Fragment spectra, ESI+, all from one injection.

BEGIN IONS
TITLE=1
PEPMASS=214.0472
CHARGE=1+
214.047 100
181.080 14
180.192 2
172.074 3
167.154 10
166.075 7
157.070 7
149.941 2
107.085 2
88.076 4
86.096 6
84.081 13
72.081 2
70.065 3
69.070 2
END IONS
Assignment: Ion formula probably C10H9NNaO3+. Another ion of the same compound would help confirm this. It comes off at 141 s.

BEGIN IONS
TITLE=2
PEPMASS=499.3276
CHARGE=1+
499.328 100 precursor
482.301 7 C28H40N3O4+ loss of NH3
425.242 3
351.275 6 C19H35N4O2+ loss of C9H8O2
277.190 22 C16H25N2O2+
220.134 6 C13H18NO2+
207.120 2
206.117 59 C12H16NO2+
205.133 12 C12H17N2O+
149.060 3
148.075 2
147.113 2
140.068 5
130.087 5 C6H12NO2+
129.139 49 C7H17N2+
129.102 9 C6H13N2O+
116.071 3
113.116 2
112.112 83 C7H14N+
110.071 10 C5H8N3+
107.049 7 C7H7O+
86.096 11 C5H12N+
84.081 23 C5H10N+
84.044 2
72.081 9 C4H10N+
70.065 14 C4H8N+
58.066 3
END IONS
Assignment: Tentatively O=C(CCc1ccccc1O)NCCCNCCCCNCCCNC(=O)CCc1ccccc1O or a related isomer (C28H42N4O4, [M+H]+). Likely class: Phenols. It comes off at 148 s.
Structure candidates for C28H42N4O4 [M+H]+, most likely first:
  O=C(CCc1ccccc1O)NCCCNCCCCNCCCNC(=O)CCc1ccccc1O (0.17)
  NCCCNCCCCN(CCCNC(=O)CCc1ccc(O)cc1)C(=O)CCc1ccc(O)cc1 (in silico) (0.07)
  O=C(CCc1ccc(O)cc1)NCCCNCCCCNCCCNC(=O)CCc1ccc(O)cc1 (0.04)
  not listed (0.72)

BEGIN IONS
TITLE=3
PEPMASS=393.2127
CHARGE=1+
393.209 13 precursor
300.108 8
294.143 2
276.133 12 C14H18N3O3+ loss of C5H11NO2
228.134 26 C10H18N3O3+ loss of C9H11NO2
216.088 8
213.160 5 C11H21N2O2+ loss of C8H8N2O3
211.107 13 C10H15N2O3+ loss of C9H14N2O2
194.081 6 C10H12NO3+ loss of C9H17N3O2
185.165 14 C10H21N2O+
166.086 6 C9H12NO2+
152.070 2
149.024 5 C8H5O3+
136.076 3
120.081 15 C8H10N+
117.102 27 C5H13N2O+
116.071 2
110.071 3
86.096 23 C5H12N+
84.081 12 C5H10N+
84.044 3
83.060 2
72.081 100 C4H10N+
70.065 15 C4H8N+
55.055 5 C4H7+
END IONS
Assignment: Likely Val-Gln-Phe, CC(C)C(N)C(=O)NC(CCC(N)=O)C(=O)NC(Cc1ccccc1)C(=O)O or a close isomer (C19H28N4O5, [M+H]+). Likely class: Polypeptides. It comes off at 150 s.
Structure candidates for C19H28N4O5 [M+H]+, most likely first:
  Val-Gln-Phe, CC(C)C(N)C(=O)NC(CCC(N)=O)C(=O)NC(Cc1ccccc1)C(=O)O (0.74)
  not listed (0.26)

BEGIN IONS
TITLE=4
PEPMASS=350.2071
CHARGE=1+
350.209 8 precursor
261.159 14 C15H21N2O2+ loss of C3H7NO2
234.168 6
233.165 60 C14H21N2O+ loss of C4H7NO3
203.139 11 C9H19N2O3+ loss of C9H9NO
121.084 4
120.081 100 C8H10N+
116.070 6 C5H10NO2+
114.066 7 C4H8N3O+
110.071 2
86.096 63 C5H12N+
84.081 9 C5H10N+
72.081 4 C4H10N+
70.065 8 C4H8N+
END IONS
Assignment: Tentatively Phe-Ile-Ala, CCC(C)C(NC(=O)C(N)Cc1ccccc1)C(=O)NC(C)C(=O)O or a related isomer (C18H27N3O4, [M+H]+). Likely class: Polypeptides. It comes off at 148 s.
Structure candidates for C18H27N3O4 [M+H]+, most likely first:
  Phe-Ile-Ala, CCC(C)C(NC(=O)C(N)Cc1ccccc1)C(=O)NC(C)C(=O)O (0.07)
  Leu-Phe-Ala, CC(C)CC(N)C(=O)NC(Cc1ccccc1)C(=O)NC(C)C(=O)O (0.06)
  Ile-Phe-Ala, CCC(C)C(N)C(=O)NC(Cc1ccccc1)C(=O)NC(C)C(=O)O (0.04)
  Phe-Ala-Ile, CCC(C)C(NC(=O)C(C)NC(=O)C(N)Cc1ccccc1)C(=O)O (0.03)
  not listed (0.80)

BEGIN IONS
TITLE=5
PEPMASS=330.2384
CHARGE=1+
299.138 2
282.112 3
254.117 16
239.118 4
231.171 11 C11H23N2O3+ loss of C5H9NO
217.154 3
213.160 37 C11H21N2O2+ loss of C5H11NO2
186.168 3
185.165 86 C10H21N2O+ loss of C6H11NO3
120.081 5 C8H10N+
118.086 4
110.071 3
87.100 2
86.096 100 C5H12N+
84.081 7 C5H10N+
72.081 71 C4H10N+
70.065 10 C4H8N+
55.055 4
END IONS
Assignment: Likely formula C16H31N3O4 ([M+H]+, ion C16H32N3O4+). It comes off at 146 s.
Structure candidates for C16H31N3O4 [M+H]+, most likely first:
  Leu-Val-Val, CC(C)CC(N)C(=O)NC(C(=O)NC(C(=O)O)C(C)C)C(C)C (0.11)
  Ile-Val-Val, CCC(C)C(N)C(=O)NC(C(=O)NC(C(=O)O)C(C)C)C(C)C (0.05)
  Val-Ile-Val, CCC(C)C(NC(=O)C(N)C(C)C)C(=O)NC(C(=O)O)C(C)C (0.05)
  Val-Leu-Val, CC(C)CC(NC(=O)C(N)C(C)C)C(=O)NC(C(=O)O)C(C)C (0.03)
  not listed (0.76)

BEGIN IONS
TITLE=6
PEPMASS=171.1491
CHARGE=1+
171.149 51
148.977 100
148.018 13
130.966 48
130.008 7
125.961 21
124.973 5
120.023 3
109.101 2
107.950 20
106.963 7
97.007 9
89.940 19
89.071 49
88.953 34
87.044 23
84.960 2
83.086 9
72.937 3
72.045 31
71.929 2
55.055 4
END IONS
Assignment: Ion formula probably C9H19N2O+. Some main peaks are unassigned, so the spectrum may be mixed. It comes off at 149 s.

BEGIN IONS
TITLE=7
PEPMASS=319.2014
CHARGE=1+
319.202 100 precursor
298.045 3
275.211 4 C17H27N2O+ loss of CO2
263.987 4
220.137 4
219.134 41
201.124 6 C9H17N2O3+ loss of C9H10
187.108 33 C8H15N2O3+ loss of C10H12
182.129 6
173.129 13 C8H17N2O2+ loss of C10H10O
163.992 3
160.117 4
159.113 42 C7H15N2O2+ loss of C11H12O
148.112 13 C10H14N+ loss of C8H13NO3
132.102 32 C6H14NO2+ loss of C12H13NO
130.086 5 C6H12NO2+ loss of C12H15NO
120.080 7 C8H10N+ loss of C10H17NO3
116.070 18 C5H10NO2+
114.066 3
113.071 5 C5H9N2O+
104.053 4
95.066 3
86.096 48 C5H12N+
85.065 3
84.081 36 C5H10N+
73.084 5
72.942 3
72.081 99 C4H10N+
70.065 18 C4H8N+
63.902 2
60.045 16 C2H6NO+
55.055 4 C4H7+
END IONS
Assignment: Ion formula probably C18H27N2O3+. Another ion of the same compound would help confirm this. It comes off at 138 s.

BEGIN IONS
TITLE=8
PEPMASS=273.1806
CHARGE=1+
273.181 100 precursor
255.169 13 C13H23N2O3+ loss of H2O
255.112 11
250.939 8
237.160 3 C13H21N2O2+ loss of 2 H2O
232.928 14
219.149 9 C13H19N2O+ loss of 3 H2O
214.918 2
210.149 5 C12H20NO2+ loss of CH5NO2
195.092 10
182.154 3 C11H20NO+ loss of C2H5NO3
158.928 2
141.065 2 C6H9N2O2+ loss of C7H16O2
129.101 2 C6H13N2O+ loss of C7H12O3
116.157 1
114.091 2 C6H12NO+ loss of C7H13NO3
114.055 2 C5H8NO2+ loss of C8H17NO2
113.071 4 C5H9N2O+ loss of C8H16O3
86.096 9 C5H12N+ loss of C8H13NO4
84.960 3
84.081 9 C5H10N+ loss of C8H15NO4
84.044 2 C4H6NO+ loss of C9H19NO3
81.070 2 C6H9+ loss of C7H16N2O4
72.081 2 C4H10N+
70.065 7 C4H8N+
69.917 1
56.050 2 C3H6N+
END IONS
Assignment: Ion formula probably C13H25N2O4+. A better scan would help confirm this. It comes off at 146 s.

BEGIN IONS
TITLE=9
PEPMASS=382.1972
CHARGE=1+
382.197 9 precursor
336.192 7 C17H26N3O4+ loss of CH2O2
295.164 2
251.102 12 C12H15N2O4+ loss of C6H13NO2
224.111 5
223.108 100 C11H15N2O3+ loss of C7H13NO3
178.086 16 C10H12NO2+
160.076 6 C10H10NO+
136.076 38 C8H10NO+
132.102 4 C6H14NO2+
110.071 2
87.055 12 C3H7N2O+
86.096 7 C5H12N+
84.081 3
70.065 2
60.045 4 C2H6NO+
END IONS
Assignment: Tentatively Ser-Tyr-Ile, CCC(C)C(NC(=O)C(Cc1ccc(O)cc1)NC(=O)C(N)CO)C(=O)O or a related isomer (C18H27N3O6, [M+H]+). Likely class: Polypeptides. It comes off at 145 s.
Structure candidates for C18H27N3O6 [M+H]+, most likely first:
  Ser-Tyr-Ile, CCC(C)C(NC(=O)C(Cc1ccc(O)cc1)NC(=O)C(N)CO)C(=O)O (0.18)
  Ser-Tyr-Leu, CC(C)CC(NC(=O)C(Cc1ccc(O)cc1)NC(=O)C(N)CO)C(=O)O (0.13)
  not listed (0.69)

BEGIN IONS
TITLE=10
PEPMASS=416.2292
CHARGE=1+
416.229 10 precursor
380.209 3
303.145 2
286.136 3
285.134 27 C15H17N4O2+ loss of C6H13NO2
279.170 6 C15H23N2O3+ loss of C6H7N3O
258.143 3
257.139 24 C14H17N4O+ loss of C7H13NO3
240.113 2
212.118 11 C13H14N3+
138.066 7 C6H8N3O+
120.081 19 C8H10N+
116.071 2
110.071 100 C5H8N3+
86.096 10 C5H12N+
84.081 5 C5H10N+
83.060 5 C4H7N2+
72.081 4 C4H10N+
70.065 5 C4H8N+
END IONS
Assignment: Tentatively CC(C)CC(NC(=O)C(N)Cc1cnc[nH]1)C(=O)NC(Cc1ccccc1)C(=O)O or a related isomer (C21H29N5O4, [M+H]+). It comes off at 146 s.

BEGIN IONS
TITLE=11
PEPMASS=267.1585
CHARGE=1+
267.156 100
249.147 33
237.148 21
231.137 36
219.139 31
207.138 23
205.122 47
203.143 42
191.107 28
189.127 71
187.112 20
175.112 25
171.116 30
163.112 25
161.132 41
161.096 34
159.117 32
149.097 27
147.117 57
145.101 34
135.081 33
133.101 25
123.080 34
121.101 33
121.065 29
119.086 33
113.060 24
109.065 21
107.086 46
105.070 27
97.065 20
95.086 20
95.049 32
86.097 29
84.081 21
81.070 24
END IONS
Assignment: Mass differences fit 2 H2O to 231.137, C2H4O2 to 207.138, CH2O2 + H2O to 203.143, C6H10O4 to 121.101. Fragments with one fitting formula: 163.112 C11H15O+, 161.132 C12H17+, 159.117 C12H15+, 149.097 C10H13O+, 147.117 C11H15+, 145.101 C11H13+, 135.081 C9H11O+, 133.101 C10H13+, 123.080 C8H11O+, 121.101 C9H13+, 121.065 C8H9O+, 119.086 C9H11+, 113.060 C6H9O2+, 109.065 C7H9O+, 107.086 C8H11+, 105.070 C8H9+, 97.065 C6H9O+, 95.086 C7H11+, 95.049 C6H7O+, 86.097 C5H12N+, 84.081 C5H10N+, 81.070 C6H9+. Often a marker: 86.097 (leucine or isoleucine immonium), 84.081 (lysine or pipecolate immonium); isomers are possible. It comes off at 147 s.

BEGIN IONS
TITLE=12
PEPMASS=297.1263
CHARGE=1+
280.167 3
279.166 3
279.103 3
275.195 3
256.045 3
250.938 15
249.122 4 C13H17N2O3+ loss of CH4S
232.928 30
217.948 3
204.934 4
182.129 6
166.087 14 C9H12NO2+ loss of C5H9NOS
158.929 4
130.086 6 C6H12NO2+ loss of C8H9NOS
129.102 4 C6H13N2O+ loss of C8H8O2S
123.044 6 C7H7O2+ loss of C7H14N2OS
120.081 19 C8H10N+ loss of C6H11NO3S
116.071 3
114.066 4
110.071 5
107.050 3
104.053 100 C4H10NS+ loss of C10H11NO3
87.044 3
86.097 12 C5H12N+
84.960 3
84.081 29 C5H10N+
84.045 3
79.098 3
74.060 4 C3H8NO+
72.081 10 C4H10N+
70.065 15 C4H8N+
68.926 2
66.966 2
61.011 11 C2H5S+
57.070 3
56.050 43 C3H6N+
END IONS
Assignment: Likely H-Met-Phe-OH, CSCCC(N)C(=O)NC(Cc1ccccc1)C(=O)O or a close isomer (C14H20N2O3S, [M+H]+). Likely class: Carboxylic acids and derivatives. It comes off at 145 s.
Structure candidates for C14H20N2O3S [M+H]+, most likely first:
  H-Met-Phe-OH, CSCCC(N)C(=O)NC(Cc1ccccc1)C(=O)O (0.72)
  not listed (0.28)

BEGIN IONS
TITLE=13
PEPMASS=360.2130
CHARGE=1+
326.103 3
261.144 4
247.130 4
244.137 4
243.134 56 C11H19N2O4+ loss of C5H11NO2
230.120 3
229.118 59 C10H17N2O4+ loss of C6H13NO2
217.136 5
215.139 49 C10H19N2O3+ loss of C6H11NO3
202.126 4
201.123 58 C9H17N2O3+ loss of C7H13NO3
197.128 16 C10H17N2O2+ loss of C6H13NO4
183.113 18 C9H15N2O2+ loss of C7H15NO4
132.102 12 C6H14NO2+
120.081 3
118.086 6 C5H12NO2+
116.071 6 C5H10NO2+
110.071 2
102.055 26 C4H8NO2+
86.096 98 C5H12N+
84.081 6 C5H10N+
84.044 9 C4H6NO+
72.081 100 C4H10N+
70.065 12 C4H8N+
55.055 5 C4H7+
END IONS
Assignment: Likely formula C16H29N3O6 ([M+H]+, ion C16H30N3O6+). A better scan would help confirm this. It comes off at 142 s.

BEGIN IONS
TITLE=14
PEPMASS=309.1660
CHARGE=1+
309.166 100 precursor
292.117 1
291.157 1
180.138 2 C11H18NO+ loss of CH7NO6
177.054 2 C10H9O3+ loss of C2H16N2O4
138.935 1
136.075 2 C8H10NO+ loss of C4H15NO6
130.086 5 C6H12NO2+ loss of C6H13NO5
120.080 2 C8H10N+ loss of C4H15NO7
116.071 2 C5H10NO2+ loss of C7H15NO5
110.071 2
86.097 9 C5H12N+
84.081 19 C5H10N+
72.081 4 C4H10N+
70.065 6 C4H8N+
65.930 1
58.992 1
END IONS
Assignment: Ion formula probably C12H25N2O7+. The call may need more than this one scan. It comes off at 141 s.
Structure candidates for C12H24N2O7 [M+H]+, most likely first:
  fructosyl-lysine, NC(CCCCNCC(=O)C(O)C(O)C(O)CO)C(=O)O (0.35)
  not listed (0.65)

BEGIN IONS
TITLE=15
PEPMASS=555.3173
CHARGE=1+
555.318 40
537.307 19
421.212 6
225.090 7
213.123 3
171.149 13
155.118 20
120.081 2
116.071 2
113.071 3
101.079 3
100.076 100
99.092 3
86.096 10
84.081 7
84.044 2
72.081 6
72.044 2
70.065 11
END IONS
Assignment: Mass differences fit H2O to 537.307. Fragments with one fitting formula: 171.149 C9H19N2O+, 155.118 C8H15N2O+, 100.076 C5H10NO+, 86.096 C5H12N+, 84.081 C5H10N+, 72.081 C4H10N+, 70.065 C4H8N+. Tentative formulas, best first: C30H43N4O6+, score 0.38. It comes off at 150 s.

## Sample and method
Sample origin: Mus musculus
MS platform: Q Exactive
Preparation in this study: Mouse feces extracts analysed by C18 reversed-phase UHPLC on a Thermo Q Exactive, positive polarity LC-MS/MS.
This injection: medium: normal chow diet; genotype: wild type; material: feces
Title: SEED - Fpr1
Tags: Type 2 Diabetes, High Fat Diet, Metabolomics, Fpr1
